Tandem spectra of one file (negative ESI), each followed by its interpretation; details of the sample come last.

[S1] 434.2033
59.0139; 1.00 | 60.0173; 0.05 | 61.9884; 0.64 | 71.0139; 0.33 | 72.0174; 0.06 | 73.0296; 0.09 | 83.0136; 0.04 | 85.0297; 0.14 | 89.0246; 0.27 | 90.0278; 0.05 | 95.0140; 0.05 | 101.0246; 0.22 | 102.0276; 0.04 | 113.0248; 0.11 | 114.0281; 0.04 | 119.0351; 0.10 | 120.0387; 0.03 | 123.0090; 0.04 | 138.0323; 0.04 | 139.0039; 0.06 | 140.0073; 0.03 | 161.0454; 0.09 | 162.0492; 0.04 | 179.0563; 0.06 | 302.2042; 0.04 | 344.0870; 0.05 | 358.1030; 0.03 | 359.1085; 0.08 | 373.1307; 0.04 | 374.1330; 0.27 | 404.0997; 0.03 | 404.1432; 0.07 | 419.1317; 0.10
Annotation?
Best ion formula, uncertain: C19H32NO10-. Estimated probability 0.65. Collision energy 27.5.
Annotated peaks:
59.0139 = C2H3O2-
71.0139 = C3H3O2-
73.0296 = C3H5O2-
85.0297 = C4H5O2-
89.0246 = C3H5O3-
95.0140 = C5H3O2-
101.0246 = C4H5O3-
113.0248 = C5H5O3-
119.0351 = C4H7O4-
161.0454 = C6H9O5-
179.0563 = C6H11O6-

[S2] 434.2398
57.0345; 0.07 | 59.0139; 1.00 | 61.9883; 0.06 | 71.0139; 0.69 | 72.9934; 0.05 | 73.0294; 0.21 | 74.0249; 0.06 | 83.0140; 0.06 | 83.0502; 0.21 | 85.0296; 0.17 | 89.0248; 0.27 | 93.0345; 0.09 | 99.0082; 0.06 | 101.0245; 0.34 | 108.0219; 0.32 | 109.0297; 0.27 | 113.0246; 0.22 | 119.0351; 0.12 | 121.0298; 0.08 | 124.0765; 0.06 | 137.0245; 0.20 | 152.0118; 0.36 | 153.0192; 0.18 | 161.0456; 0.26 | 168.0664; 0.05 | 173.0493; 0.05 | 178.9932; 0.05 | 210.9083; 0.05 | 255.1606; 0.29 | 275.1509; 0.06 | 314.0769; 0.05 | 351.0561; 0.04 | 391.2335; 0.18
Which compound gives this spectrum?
Best ion formula, uncertain: C20H36NO9-. Estimated probability 0.79. Collision energy 27.5.
Annotated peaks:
57.0345 = C3H5O-
59.0139 = C2H3O2-
71.0139 = C3H3O2-
72.9934 = C2HO3-
73.0294 = C3H5O2-
74.0249 = C2H4NO2-
83.0140 = C4H3O2-
83.0502 = C5H7O-
85.0296 = C4H5O2-
89.0248 = C3H5O3-
93.0345 = C6H5O-
99.0082 = C4H3O3-
101.0245 = C4H5O3-
108.0219 = C6H4O2-•
109.0297 = C6H5O2-
113.0246 = C5H5O3-
119.0351 = C4H7O4-
121.0298 = C7H5O2-
124.0765 = C7H10NO-
137.0245 = C7H5O3-
152.0118 = C7H4O4-•
153.0192 = C7H5O4-
161.0456 = C6H9O5-
168.0664 = C8H10NO3-
255.1606 = C14H23O4-
275.1509 = C13H23O6-
391.2335 = C19H35O8- (HNCO lost)

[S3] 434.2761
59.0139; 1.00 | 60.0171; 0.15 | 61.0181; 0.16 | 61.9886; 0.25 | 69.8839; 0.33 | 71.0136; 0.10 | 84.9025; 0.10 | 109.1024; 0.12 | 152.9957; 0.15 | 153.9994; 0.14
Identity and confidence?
Small ions: 109.1024 C8H13-, 71.0136 C3H3O2-, 59.0139 C2H3O2-. Collision energy 27.5.

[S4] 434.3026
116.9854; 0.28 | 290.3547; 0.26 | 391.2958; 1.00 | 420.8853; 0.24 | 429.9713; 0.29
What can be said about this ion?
Best ion formula, uncertain: C24H40N3O4-. Much of the strong signal is not assigned to this ion. Collision energy 27.5.

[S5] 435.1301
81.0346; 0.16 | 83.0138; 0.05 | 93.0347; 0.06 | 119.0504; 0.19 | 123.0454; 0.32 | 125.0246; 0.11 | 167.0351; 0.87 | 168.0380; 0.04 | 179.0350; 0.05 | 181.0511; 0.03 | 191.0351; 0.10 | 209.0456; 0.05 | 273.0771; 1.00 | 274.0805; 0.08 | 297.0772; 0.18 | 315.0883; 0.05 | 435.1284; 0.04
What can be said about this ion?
Tentatively Phloridzin, O=C(CCc1ccc(O)cc1)c1c(O)cc(O)cc1OC1OC(CO)C(O)C(O)C1O or a related isomer (C21H24O10, [M-H]-). Likely class: Flavonoids. Estimated probability 0.57. Collision energy 27.5.
Annotated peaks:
81.0346 = C5H5O-
83.0138 = C4H3O2-
93.0347 = C6H5O-
119.0504 = C8H7O-
123.0454 = C7H7O2-
125.0246 = C6H5O3-
167.0351 = C8H7O4-
179.0350 = C9H7O4-
191.0351 = C10H7O4-
209.0456 = C10H9O5-
273.0771 = C15H13O5-
297.0772 = C17H13O5-
315.0883 = C17H15O6-
435.1284 = C21H23O10- precursor
Candidates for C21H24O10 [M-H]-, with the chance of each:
Phloridzin, O=C(CCc1ccc(O)cc1)c1c(O)cc(O)cc1OC1OC(CO)C(O)C(O)C1O: 57%
Trilobatin, O=C(CCc1ccc(O)cc1)c1c(O)cc(OC2OC(CO)C(O)C(O)C2O)cc1O: 7%
other: 36%

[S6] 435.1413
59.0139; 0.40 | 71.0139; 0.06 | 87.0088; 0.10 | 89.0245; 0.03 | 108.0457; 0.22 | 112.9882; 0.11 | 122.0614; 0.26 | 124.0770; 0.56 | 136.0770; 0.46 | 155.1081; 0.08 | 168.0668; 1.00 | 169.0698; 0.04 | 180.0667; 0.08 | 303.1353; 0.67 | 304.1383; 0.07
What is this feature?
Formula candidates: C21H27N2O4S2- 0.56; C20H23N2O9- 0.41. The first would be C21H28N2O4S2 as [M-H]-. Assuming C21H27N2O4S2-: fragments: 303.1353 C16H19N2O4-, 180.0667 C9H10NO3-, 168.0668 C8H10NO3-, 155.1081 C9H15O2-, 136.0770 C8H10NO-, 124.0770 C7H10NO-, 122.0614 C7H8NO-, 112.9882 C4HO4-, 108.0457 C6H6NO-, 87.0088 C3H3O3-, 71.0139 C3H3O2-, 59.0139 C2H3O2-. Collision energy 27.5.

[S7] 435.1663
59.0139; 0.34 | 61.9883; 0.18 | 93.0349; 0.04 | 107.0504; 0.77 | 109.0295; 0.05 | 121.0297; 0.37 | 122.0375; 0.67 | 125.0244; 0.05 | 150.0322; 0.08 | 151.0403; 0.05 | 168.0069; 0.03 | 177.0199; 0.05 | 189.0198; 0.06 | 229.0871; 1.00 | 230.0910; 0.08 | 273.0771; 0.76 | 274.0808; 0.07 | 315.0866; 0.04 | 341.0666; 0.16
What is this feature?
Best ion formula, uncertain: C22H27O9-. Estimated probability 0.83. Collision energy 27.5.
Annotated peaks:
59.0139 = C2H3O2-
107.0504 = C7H7O-
109.0295 = C6H5O2-
121.0297 = C7H5O2-
122.0375 = C7H6O2-•
125.0244 = C6H5O3-
151.0403 = C8H7O3-
177.0199 = C9H5O4-
229.0871 = C14H13O3-
273.0771 = C15H13O5-
315.0866 = C17H15O6-

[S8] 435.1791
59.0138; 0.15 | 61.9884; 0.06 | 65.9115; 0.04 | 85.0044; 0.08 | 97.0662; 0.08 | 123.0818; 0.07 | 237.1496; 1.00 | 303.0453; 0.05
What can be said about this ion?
Formula candidates: C21H27N2O8- 0.16. Small ions: 123.0818 C8H11O-, 97.0662 C6H9O-, 59.0138 C2H3O2-. Collision energy 27.5.

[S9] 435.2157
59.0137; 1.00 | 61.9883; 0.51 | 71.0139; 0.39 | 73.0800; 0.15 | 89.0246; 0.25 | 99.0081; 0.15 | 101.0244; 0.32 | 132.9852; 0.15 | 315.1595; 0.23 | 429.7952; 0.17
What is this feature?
Small ions: 101.0244 C4H5O3-, 99.0081 C4H3O3-, 89.0246 C3H5O3-, 71.0139 C3H3O2-, 59.0137 C2H3O2-. Collision energy 27.5.

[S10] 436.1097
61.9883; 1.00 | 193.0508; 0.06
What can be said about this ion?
Formula candidates: C16H22NO13- 0.89. Collision energy 27.5.

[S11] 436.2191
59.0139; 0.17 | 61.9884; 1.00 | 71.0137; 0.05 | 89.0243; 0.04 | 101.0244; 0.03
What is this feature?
Formula candidates: C19H34NO10- 0.89. Assuming C19H34NO10-: peaks explained: 71.0137 C3H3O2-, 59.0139 C2H3O2-. Collision energy 27.5.

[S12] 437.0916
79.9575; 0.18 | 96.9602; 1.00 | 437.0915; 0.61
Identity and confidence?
Ion C20H21O9S-, likely [M-H]- of C20H22O9S; structure open. Estimated probability 0.83. Collision energy 27.5.
Annotated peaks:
96.9602 = HO4S-
437.0915 = C20H21O9S- precursor
Candidates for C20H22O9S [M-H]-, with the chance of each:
COc1cc(C2Oc3c(OC)cc(C=CCO)cc3C2COS(=O)(=O)O)ccc1O (in silico): 11%
COc1cc2ccc1Oc1cc(ccc1O)C(O)CC(=O)CCCC2OS(=O)(=O)O: 3%
COc1cc(C2Oc3c(OC)cc(C4(O)CC4)cc3C2COS(=O)(=O)O)ccc1O (in silico): 3%
other: 83%

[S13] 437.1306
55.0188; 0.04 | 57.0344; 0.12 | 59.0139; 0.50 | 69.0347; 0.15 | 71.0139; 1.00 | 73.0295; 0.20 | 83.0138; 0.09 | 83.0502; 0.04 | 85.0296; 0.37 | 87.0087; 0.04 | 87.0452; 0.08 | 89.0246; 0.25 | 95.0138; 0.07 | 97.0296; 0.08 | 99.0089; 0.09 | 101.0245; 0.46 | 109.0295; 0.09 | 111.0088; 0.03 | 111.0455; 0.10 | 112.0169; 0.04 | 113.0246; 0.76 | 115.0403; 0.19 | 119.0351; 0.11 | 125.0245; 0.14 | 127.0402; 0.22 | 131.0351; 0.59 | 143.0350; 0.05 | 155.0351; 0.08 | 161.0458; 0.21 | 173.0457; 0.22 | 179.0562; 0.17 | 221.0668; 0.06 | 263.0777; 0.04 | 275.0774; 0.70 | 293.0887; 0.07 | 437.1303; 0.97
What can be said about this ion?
Best ion formula, uncertain: C17H25O13-. Estimated probability 0.80. Collision energy 27.5.
Annotated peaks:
57.0344 = C3H5O-
59.0139 = C2H3O2-
69.0347 = C4H5O-
71.0139 = C3H3O2-
73.0295 = C3H5O2-
83.0138 = C4H3O2-
83.0502 = C5H7O-
85.0296 = C4H5O2-
87.0452 = C4H7O2-
89.0246 = C3H5O3-
95.0138 = C5H3O2-
97.0296 = C5H5O2-
99.0089 = C4H3O3-
101.0245 = C4H5O3-
109.0295 = C6H5O2-
111.0455 = C6H7O2-
113.0246 = C5H5O3-
115.0403 = C5H7O3-
119.0351 = C4H7O4-
125.0245 = C6H5O3-
127.0402 = C6H7O3-
131.0351 = C5H7O4-
143.0350 = C6H7O4-
155.0351 = C7H7O4-
161.0458 = C6H9O5-
173.0457 = C7H9O5-
179.0562 = C6H11O6-
221.0668 = C8H13O7-
275.0774 = C11H15O8-
293.0887 = C11H17O9-
437.1303 = C17H25O13- precursor

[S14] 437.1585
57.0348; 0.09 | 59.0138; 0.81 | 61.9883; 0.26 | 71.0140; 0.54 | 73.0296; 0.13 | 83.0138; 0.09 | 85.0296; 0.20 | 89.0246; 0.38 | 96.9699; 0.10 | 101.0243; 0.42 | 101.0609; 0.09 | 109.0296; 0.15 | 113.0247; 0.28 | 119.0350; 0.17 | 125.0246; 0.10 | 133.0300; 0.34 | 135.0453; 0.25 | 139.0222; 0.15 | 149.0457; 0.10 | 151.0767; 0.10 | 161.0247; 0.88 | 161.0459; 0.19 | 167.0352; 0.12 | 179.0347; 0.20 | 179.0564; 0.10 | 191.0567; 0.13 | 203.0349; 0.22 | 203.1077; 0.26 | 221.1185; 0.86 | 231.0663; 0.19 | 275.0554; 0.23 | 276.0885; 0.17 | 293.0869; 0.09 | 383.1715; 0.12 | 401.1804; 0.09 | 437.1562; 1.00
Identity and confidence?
Formula candidates: C20H25N2O9- 0.10. Small ions: 125.0246 C6H5O3-, 113.0247 C5H5O3-, 109.0296 C6H5O2-, 101.0609 C5H9O2-, 101.0243 C4H5O3-, 89.0246 C3H5O3-, 85.0296 C4H5O2-, 83.0138 C4H3O2-, 73.0296 C3H5O2-, 71.0140 C3H3O2-, 59.0138 C2H3O2-, 57.0348 C3H5O-. Collision energy 27.5.

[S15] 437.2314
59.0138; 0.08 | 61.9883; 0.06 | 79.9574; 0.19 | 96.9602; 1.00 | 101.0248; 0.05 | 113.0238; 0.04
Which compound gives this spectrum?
Small ions: 101.0248 C4H5O3-, 59.0138 C2H3O2-. Collision energy 27.5.

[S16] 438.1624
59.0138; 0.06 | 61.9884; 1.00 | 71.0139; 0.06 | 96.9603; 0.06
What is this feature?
Formula candidates: C18H32NO7S2- 0.13. Small ions: 71.0139 C3H3O2-, 59.0138 C2H3O2-. Collision energy 27.5.

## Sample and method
Species named by the depositors: Clematis chinensis
Mass spectrometer: Q Exactive
Study: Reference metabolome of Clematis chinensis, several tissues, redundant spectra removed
